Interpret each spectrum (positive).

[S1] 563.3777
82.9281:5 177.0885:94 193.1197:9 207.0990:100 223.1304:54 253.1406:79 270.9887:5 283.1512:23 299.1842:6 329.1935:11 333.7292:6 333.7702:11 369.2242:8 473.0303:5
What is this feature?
Candidate ion formulas, none certain: C27H56NaO10+ (score 0.12, explains 73%). tR 365 s.

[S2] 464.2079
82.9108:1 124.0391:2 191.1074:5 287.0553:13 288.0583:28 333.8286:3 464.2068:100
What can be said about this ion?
Tentative composition C27H30NO6+. This scan alone may not settle the call. tR 365 s.

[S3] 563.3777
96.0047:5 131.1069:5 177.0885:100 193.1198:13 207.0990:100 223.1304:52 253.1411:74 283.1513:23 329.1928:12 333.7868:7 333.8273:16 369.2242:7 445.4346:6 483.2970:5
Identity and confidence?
Candidate ion formulas, none certain: C27H56NaO10+ (score 0.12, explains 76%). tR 366 s.

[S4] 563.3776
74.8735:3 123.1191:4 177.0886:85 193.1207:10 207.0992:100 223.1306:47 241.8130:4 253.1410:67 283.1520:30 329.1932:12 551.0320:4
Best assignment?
Candidate ion formulas, none certain: C27H56NaO10+ (score 0.36, explains 85%). tR 366 s.

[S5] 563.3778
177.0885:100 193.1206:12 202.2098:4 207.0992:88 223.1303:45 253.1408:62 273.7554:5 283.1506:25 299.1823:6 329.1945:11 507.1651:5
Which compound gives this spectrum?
Candidate ion formulas, none certain: C27H56NaO10+ (score 0.10, explains 88%). tR 367 s.

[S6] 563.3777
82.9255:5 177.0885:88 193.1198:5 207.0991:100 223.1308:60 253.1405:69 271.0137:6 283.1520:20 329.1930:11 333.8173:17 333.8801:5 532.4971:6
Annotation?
Candidate ion formulas, none certain: C27H56NaO10+ (score 0.11, explains 77%). tR 368 s.

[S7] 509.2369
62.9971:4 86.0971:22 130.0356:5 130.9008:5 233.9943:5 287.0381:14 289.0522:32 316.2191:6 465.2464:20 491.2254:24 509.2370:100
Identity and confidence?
Candidate ion formulas, none certain: C25H32F3N4O4+ (score 0.12, explains 87%). Neutral losses: H2O to 491.2254, CO2 to 465.2464. Small ions: 86.0971 C5H12N+. Possible markers: 86.0971 (leucine or isoleucine immonium). tR 368 s.

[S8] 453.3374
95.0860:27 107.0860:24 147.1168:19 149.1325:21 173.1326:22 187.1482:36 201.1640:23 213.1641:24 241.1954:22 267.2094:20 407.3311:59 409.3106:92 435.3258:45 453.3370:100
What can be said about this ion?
[M+H-H2O]+ of C30H46O4, probably C=C(C)C1CCC2(C(=O)O)CCC3(C)C(CCC4C5(C)CCC(=O)C(C)(C)C5C(O)CC43C)C12. (p = 0.76). tR 368 s.
Possible structures for C30H46O4 [M+H-H2O]+ (probability): C=C(C)C1CCC2(C(=O)O)CCC3(C)C(CCC4C5(C)CCC(=O)C(C)(C)C5C(O)CC43C)C12 76%; Zizyberanalic acid, C=C(C)C1CCC2(C(=O)O)CCC3(C)C(CCC4C5(C)C(C=O)C(O)C(C)(C)C5CCC43C)C12 6%; Maytenfolone A, CC1C(=O)CCC2C1(C)CCC1C2(C)CCC2(C)C3CC4(C)CCC3(COC4=O)C(O)CC12C 5%; other 13%
Assigned peaks: 95.0860 C7H11+; 107.0860 C8H11+; 147.1168 C11H15+; 149.1325 C11H17+; 173.1326 C13H17+; 187.1482 C14H19+; 201.1640 C15H21+; 213.1641 C16H21+; 241.1954 C18H25+; 407.3311 C29H43O+ (loss of CH2O2); 409.3106 C28H41O2+ (loss of C2H4O); 435.3258 C30H43O2+ (loss of H2O); 453.3370 precursor

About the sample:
Organism: Melissa officinalis
MS platform: Orbitrap Fusion
Material: leaf
Setting: botanical garden, adult live plants
Data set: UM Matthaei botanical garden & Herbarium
